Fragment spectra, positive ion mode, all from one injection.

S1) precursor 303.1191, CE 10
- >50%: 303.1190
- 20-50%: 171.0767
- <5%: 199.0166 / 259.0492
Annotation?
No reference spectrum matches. Ranked ion formulas (unconfirmed): C12H19N2O7+ (46% of fragment height). Mass differences fit C5H8O4 to 171.0767. Fragments with one fitting formula: 171.0767 C7H11N2O3+.

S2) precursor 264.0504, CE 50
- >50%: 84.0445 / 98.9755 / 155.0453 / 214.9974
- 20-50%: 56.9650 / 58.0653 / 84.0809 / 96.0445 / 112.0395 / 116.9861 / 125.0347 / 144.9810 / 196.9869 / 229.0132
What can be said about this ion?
The ion is C12H10NO6+. A better scan would help confirm this.

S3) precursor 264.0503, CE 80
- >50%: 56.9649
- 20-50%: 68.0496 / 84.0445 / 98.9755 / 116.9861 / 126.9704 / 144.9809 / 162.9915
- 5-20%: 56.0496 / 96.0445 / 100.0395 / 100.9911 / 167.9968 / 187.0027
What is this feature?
The ion is C12H10NO6+. A better scan would help confirm this. Some main peaks are unassigned, so the spectrum may be mixed.

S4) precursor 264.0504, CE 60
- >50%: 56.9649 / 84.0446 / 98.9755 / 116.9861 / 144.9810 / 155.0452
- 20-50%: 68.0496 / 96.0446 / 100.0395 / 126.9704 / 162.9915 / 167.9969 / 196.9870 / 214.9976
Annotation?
The ion is C12H10NO6+. A better scan would help confirm this. Some main peaks are unassigned, so the spectrum may be mixed.

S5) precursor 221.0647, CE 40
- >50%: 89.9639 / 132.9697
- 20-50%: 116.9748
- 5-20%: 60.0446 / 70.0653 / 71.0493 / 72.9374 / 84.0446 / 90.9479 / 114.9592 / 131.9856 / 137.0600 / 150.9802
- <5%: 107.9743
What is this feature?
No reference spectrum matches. No formula scored well. Fragments with one fitting formula: 137.0600 C8H9O2+, 84.0446 C4H6NO+, 71.0493 C4H7O+, 70.0653 C4H8N+, 60.0446 C2H6NO+.

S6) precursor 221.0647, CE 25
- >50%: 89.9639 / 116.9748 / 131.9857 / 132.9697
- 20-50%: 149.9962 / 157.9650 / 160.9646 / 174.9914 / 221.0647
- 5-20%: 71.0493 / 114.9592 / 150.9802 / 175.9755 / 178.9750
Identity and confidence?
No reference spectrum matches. No formula scored well. Fragments with one fitting formula: 71.0493 C4H7O+.

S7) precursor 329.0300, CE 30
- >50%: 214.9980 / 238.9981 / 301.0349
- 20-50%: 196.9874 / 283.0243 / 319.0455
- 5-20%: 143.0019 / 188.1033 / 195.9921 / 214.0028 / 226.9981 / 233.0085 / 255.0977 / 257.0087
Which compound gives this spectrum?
Reads as metal adduct ion.

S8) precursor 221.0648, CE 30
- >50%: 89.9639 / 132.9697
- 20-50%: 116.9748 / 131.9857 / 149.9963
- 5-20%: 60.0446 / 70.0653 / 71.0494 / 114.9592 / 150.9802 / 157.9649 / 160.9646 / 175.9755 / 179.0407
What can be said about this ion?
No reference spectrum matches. No formula scored well. Fragments with one fitting formula: 71.0494 C4H7O+, 70.0653 C4H8N+, 60.0446 C2H6NO+.

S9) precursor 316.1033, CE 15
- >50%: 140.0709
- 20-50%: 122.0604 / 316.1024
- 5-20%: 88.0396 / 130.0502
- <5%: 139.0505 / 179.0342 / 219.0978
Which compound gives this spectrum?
C13H18NO8+; most likely C13H17NO8 as [M+H]+. No structure assigned. Likely class: Organooxygen compounds.
Peak assignments: 316.1024: precursor; 179.0342: C9H7O4+; 140.0709: C7H10NO2+; 130.0502: C5H8NO3+; 122.0604: C7H8NO+; 88.0396: C3H6NO2+
Possible structures for C13H17NO8 [M+H]+ (probability): Cc1c(OC2OC(C(=O)O)C(O)C(O)C2O)c(=O)ccn1C (10%); Nc1cc(CO)ccc1OC1OC(C(=O)O)C(O)C(O)C1O (6%); none of these (84%)

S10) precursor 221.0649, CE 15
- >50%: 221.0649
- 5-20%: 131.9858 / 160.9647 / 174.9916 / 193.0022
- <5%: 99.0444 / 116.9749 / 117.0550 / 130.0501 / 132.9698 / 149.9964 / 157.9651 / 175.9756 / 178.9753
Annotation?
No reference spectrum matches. No formula scored well. Fragments with one fitting formula: 130.0501 C5H8NO3+, 117.0550 C5H9O3+, 99.0444 C5H7O2+.

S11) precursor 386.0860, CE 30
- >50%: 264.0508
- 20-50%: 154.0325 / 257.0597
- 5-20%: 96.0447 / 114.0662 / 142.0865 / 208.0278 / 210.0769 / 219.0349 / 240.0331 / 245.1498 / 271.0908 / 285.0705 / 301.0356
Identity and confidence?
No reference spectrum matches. No formula scored well. Fragments with one fitting formula: 142.0865 C7H12NO2+, 114.0662 C4H8N3O+, 96.0447 C5H6NO+.

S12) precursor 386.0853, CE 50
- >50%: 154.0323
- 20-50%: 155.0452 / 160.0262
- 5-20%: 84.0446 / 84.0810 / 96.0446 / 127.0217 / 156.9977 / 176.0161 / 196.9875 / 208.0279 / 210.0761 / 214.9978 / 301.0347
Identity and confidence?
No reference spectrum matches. No formula scored well. Fragments with one fitting formula: 155.0452 C6H7N2O3+, 96.0446 C5H6NO+, 84.0810 C5H10N+, 84.0446 C4H6NO+.

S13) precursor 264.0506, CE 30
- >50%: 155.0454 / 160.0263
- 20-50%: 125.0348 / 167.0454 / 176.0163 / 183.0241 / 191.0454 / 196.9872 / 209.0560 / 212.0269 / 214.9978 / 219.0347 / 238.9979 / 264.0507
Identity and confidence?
The ion is C12H10NO6+. A better scan would help confirm this. Some main peaks are unassigned, so the spectrum may be mixed.

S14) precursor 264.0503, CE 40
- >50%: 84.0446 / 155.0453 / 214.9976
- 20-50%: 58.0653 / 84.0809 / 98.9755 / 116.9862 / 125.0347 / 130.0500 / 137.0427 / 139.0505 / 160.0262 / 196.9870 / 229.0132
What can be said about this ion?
The ion is C12H10NO6+. A better scan would help confirm this. Some main peaks are unassigned, so the spectrum may be mixed.

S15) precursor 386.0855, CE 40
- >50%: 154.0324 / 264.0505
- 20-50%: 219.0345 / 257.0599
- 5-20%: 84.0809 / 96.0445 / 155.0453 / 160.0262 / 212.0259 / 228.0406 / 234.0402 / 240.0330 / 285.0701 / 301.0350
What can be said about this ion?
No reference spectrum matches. No formula scored well. Fragments with one fitting formula: 155.0453 C6H7N2O3+, 96.0445 C5H6NO+, 84.0809 C5H10N+.

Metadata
Species named by the depositors: Homo sapiens
Title: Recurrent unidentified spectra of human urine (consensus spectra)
